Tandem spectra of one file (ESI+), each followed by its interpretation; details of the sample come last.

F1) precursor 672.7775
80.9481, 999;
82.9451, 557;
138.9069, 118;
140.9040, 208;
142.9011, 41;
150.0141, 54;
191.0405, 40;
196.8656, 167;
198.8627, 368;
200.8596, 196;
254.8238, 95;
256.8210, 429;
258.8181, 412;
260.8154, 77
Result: Reads as inorganic or metal-containing ion. Estimated probability 0.80. Eluted at 15 s.

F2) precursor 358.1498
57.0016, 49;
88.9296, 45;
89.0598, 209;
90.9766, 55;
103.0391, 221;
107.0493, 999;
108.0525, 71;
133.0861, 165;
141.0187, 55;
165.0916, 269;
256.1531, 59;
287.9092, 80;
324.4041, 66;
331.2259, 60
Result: Likely formula C16H20O8 ([M+NH4]+, ion C16H24NO8+). Estimated probability 0.88. Eluted at 141 s.
Possible structures for C16H20O8 [M+NH4]+ (probability): CC(=O)CCc1ccc(OC2OC(C(=O)O)C(O)C(O)C2O)cc1 (in silico), p=20% | something else, p=80%
Annotated peaks: 89.0598 C4H9O2+ | 103.0391 C4H7O3+ | 107.0493 C7H7O+ | 133.0861 C6H13O3+ | 141.0187 C6H5O4+ | 165.0916 C10H13O2+

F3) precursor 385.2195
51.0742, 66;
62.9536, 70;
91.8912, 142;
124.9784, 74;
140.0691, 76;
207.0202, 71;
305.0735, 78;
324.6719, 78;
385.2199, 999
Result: Ion formula probably C18H34NaO7+. Another ion of the same compound would help confirm this. Eluted at 189 s.

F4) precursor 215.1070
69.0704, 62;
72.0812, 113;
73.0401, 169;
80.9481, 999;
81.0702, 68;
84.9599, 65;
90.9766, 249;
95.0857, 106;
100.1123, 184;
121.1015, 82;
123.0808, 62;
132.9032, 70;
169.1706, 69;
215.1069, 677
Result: Ion formula probably C14H15O2+. Another ion of the same compound would help confirm this. Some main peaks are unassigned, so the spectrum may be mixed. Eluted at 217 s.

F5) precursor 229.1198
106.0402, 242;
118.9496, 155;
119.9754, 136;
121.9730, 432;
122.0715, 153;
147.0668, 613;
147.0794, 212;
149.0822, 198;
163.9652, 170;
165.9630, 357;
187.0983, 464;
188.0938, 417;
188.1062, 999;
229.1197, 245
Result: Ion formula probably C11H13N6+. A better scan would help confirm this. Estimated probability 0.81. Eluted at 450 s.
Annotated peaks: 106.0402 C5H4N3+ | 122.0715 C6H8N3+ | 147.0668 C7H7N4+ (C4H6N2 lost) | 147.0794 C8H9N3+• | 149.0822 C7H9N4+ (C4H4N2 lost) | 187.0983 C10H11N4+ (CH2N2 lost) | 188.0938 C9H10N5+ (C2H3N lost) | 188.1062 C10H12N4+• | 229.1197 precursor

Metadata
Organism or sample type: Homo sapiens
Instrument: Q Exactive
Sample metadata: material: serum
Project: U19 T1000 Serum Untargeted Metabolomics
